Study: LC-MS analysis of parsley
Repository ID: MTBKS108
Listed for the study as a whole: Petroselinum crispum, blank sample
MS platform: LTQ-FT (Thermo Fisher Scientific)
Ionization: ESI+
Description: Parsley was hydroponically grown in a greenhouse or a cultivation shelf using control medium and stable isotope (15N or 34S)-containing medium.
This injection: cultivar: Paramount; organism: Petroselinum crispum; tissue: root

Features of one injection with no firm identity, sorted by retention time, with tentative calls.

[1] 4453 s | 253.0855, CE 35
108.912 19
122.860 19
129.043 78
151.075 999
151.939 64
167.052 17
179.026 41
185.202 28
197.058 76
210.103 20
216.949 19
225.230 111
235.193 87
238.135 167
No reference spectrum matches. Candidate ion formulas, none certain: C16H13O3+, score 0.19.

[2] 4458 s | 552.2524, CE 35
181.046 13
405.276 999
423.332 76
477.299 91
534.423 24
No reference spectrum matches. Candidate ion formulas, none certain: C20H47N3O8PS2+, score 0.08.

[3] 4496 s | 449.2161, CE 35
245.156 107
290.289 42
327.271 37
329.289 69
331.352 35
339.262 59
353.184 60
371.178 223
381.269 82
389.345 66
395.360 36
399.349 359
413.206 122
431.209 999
Best ion formula, uncertain: C24H33O8+.

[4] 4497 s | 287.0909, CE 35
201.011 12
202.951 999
Best ion formula, uncertain: C16H15O5+. This scan alone may not settle the call. Much of the strong signal is not assigned to this ion.

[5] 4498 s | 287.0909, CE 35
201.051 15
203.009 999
Best ion formula, uncertain: C16H15O5+. This scan alone may not settle the call. Much of the strong signal is not assigned to this ion.

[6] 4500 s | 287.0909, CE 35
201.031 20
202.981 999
Best ion formula, uncertain: C16H15O5+. This scan alone may not settle the call. Much of the strong signal is not assigned to this ion.

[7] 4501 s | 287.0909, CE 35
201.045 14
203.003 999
Best ion formula, uncertain: C16H15O5+. This scan alone may not settle the call. Much of the strong signal is not assigned to this ion.

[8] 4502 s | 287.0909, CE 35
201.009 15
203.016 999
Best ion formula, uncertain: C16H15O5+. This scan alone may not settle the call. Much of the strong signal is not assigned to this ion.

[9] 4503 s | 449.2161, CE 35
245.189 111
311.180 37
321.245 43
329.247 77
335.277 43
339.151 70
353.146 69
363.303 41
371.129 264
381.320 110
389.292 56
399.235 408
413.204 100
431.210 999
Best ion formula, uncertain: C24H33O8+.

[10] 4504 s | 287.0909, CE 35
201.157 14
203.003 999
Best ion formula, uncertain: C16H15O5+. This scan alone may not settle the call. Much of the strong signal is not assigned to this ion.

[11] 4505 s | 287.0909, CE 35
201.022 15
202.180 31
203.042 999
Best ion formula, uncertain: C16H15O5+. This scan alone may not settle the call. Much of the strong signal is not assigned to this ion.

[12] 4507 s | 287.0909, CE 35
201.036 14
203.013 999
Best ion formula, uncertain: C16H15O5+. This scan alone may not settle the call.
Structure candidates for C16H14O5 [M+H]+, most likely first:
Oxypeucedanin, CC1(C)OC1COc1c2ccoc2cc2oc(=O)ccc12, p=0.21
Pabulenol, C=C(C)C(O)COc1c2ccoc2cc2oc(=O)ccc12, p=0.03
none of these, p=0.76

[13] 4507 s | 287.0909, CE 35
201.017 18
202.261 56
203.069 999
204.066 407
Best ion formula, uncertain: C16H15O5+. This scan alone may not settle the call.

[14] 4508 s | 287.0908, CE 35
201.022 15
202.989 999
Best ion formula, uncertain: C16H15O5+. This scan alone may not settle the call. Much of the strong signal is not assigned to this ion.

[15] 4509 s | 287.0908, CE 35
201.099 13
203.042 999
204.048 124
Best ion formula, uncertain: C16H15O5+. This scan alone may not settle the call. Much of the strong signal is not assigned to this ion.
